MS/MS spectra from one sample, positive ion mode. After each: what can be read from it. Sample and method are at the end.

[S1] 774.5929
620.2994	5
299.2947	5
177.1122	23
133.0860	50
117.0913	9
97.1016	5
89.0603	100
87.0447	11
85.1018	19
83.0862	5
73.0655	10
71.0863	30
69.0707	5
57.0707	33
Ion C39H84NO13+, likely [M+NH4]+ of C39H80O13; structure open. (p = 0.79). CE 27.5.
Fragment ions: 299.2947 C19H39O2+; 177.1122 C8H17O4+; 133.0860 C6H13O3+; 117.0913 C6H13O2+; 97.1016 C7H13+; 89.0603 C4H9O2+; 87.0447 C4H7O2+; 85.1018 C6H13+; 83.0862 C6H11+; 73.0655 C4H9O+; 71.0863 C5H11+; 69.0707 C5H9+; 57.0707 C4H9+
Structure candidates for C39H80O13 [M+NH4]+, most likely first: CCCCCCCCCCCCCCCOCCOCCOCCOCCOCCOCCOCCOCCOCCOCCOCCOCCO: 8%; CCCCCCCCCCCCCOCC(C)OCC(C)OCCOCCOCCOCCOCCOCCOCCOCCOCCOCCO (in silico): 3%; CCCCCCCCCCCCOCC(C)OCC(C)OCC(C)OCCOCCOCCOCCOCCOCCOCCOCCOCCO (in silico): 3%; not listed: 86%

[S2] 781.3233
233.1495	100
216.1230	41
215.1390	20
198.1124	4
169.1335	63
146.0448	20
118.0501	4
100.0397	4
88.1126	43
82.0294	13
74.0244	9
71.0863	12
Fragments with one fitting formula: 169.1335 C9H17N2O+, 146.0448 C5H8NO4+. CE 27.5.

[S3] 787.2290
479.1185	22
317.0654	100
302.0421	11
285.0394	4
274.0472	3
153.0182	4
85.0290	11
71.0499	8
[M+H]+ of C34H42O21; a weak lead is COc1cc(-c2oc3cc(OC4OC(COC5OC(C)C(O)C(O)C5O)C(O)C(O)C4O)cc(O)c3c(=O)c2OC2OC(CO)C(O)C(O)C2O)ccc1O or something close to it. Likely class: Flavonoids. (p = 0.53). CE 27.5.
Fragment ions: 479.1185 C22H23O12+; 317.0654 C16H13O7+; 302.0421 C15H10O7+•; 85.0290 C4H5O2+; 71.0499 C4H7O+
Structure candidates for C34H42O21 [M+H]+, most likely first: COc1cc(-c2oc3cc(OC4OC(CO)C(O)C(O)C4O)cc(O)c3c(=O)c2OC2OC(COC3OC(C)C(O)C(O)C3O)C(O)C(O)C2O)ccc1O: 12%; COc1cc(-c2oc3cc(OC4OC(CO)C(O)C(O)C4O)cc(O)c3c(=O)c2OC2OC(CO)C(O)C(O)C2OC2OC(C)C(O)C(O)C2O)ccc1O: 6%; COc1cc(-c2oc3cc(OC4OC(COC5OC(C)C(O)C(O)C5O)C(O)C(O)C4O)cc(O)c3c(=O)c2OC2OC(CO)C(O)C(O)C2O)ccc1O: 5%; COc1ccc(-c2oc3cc(OC4OC(CO)C(O)C(O)C4O)cc(O)c3c(=O)c2OC2OC(COC3OC(C)C(O)C(O)C3O)C(O)C(O)C2O)cc1O: 5%; not listed: 72%

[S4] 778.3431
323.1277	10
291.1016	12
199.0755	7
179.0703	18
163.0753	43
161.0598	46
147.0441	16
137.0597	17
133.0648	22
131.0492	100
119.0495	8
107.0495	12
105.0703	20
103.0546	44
Fragments with one fitting formula: 137.0597 C8H9O2+, 107.0495 C7H7O+, 105.0703 C8H9+, 103.0546 C8H7+. CE 27.5.

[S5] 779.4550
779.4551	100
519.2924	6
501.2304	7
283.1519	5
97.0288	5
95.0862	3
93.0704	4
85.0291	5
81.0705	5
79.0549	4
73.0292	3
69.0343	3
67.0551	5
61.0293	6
Ion C40H68NaO13+, likely [M+Na]+ of C40H68O13; structure open. (p = 0.81). CE 27.5.
Fragment ions: 779.4551 precursor; 519.2924 C27H44NaO8+; 501.2304 C22H38NaO11+; 283.1519 C13H24NaO5+; 97.0288 C5H5O2+; 95.0862 C7H11+; 93.0704 C7H9+; 85.0291 C4H5O2+; 81.0705 C6H9+; 79.0549 C6H7+; 73.0292 C3H5O2+; 69.0343 C4H5O+; 67.0551 C5H7+; 61.0293 C2H5O2+

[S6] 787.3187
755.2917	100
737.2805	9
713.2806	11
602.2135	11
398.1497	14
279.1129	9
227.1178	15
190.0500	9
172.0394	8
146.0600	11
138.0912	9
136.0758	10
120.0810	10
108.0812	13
Fragments with one fitting formula: 138.0912 C8H12NO+, 136.0758 C8H10NO+, 120.0810 C8H10N+, 108.0812 C7H10N+. CE 27.5.

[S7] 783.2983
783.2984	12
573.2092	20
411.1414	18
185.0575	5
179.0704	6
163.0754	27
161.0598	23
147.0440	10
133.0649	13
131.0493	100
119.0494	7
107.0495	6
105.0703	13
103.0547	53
Fragments with one fitting formula: 107.0495 C7H7O+, 105.0703 C8H9+, 103.0547 C8H7+. CE 27.5.

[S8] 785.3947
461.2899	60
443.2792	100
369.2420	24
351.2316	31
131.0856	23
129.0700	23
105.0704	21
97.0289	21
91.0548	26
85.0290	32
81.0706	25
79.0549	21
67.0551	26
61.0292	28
Precursor loses C12H20O10 to 461.2899. Fragments with one fitting formula: 131.0856 C10H11+, 129.0700 C10H9+, 105.0704 C8H9+, 97.0289 C5H5O2+. CE 27.5.

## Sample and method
Source given for the study: Hemerocallis fulva
Mass spectrometer: Q Exactive
Dataset: Reference metabolome of Hemerocallis fulva, several tissues, redundant spectra removed
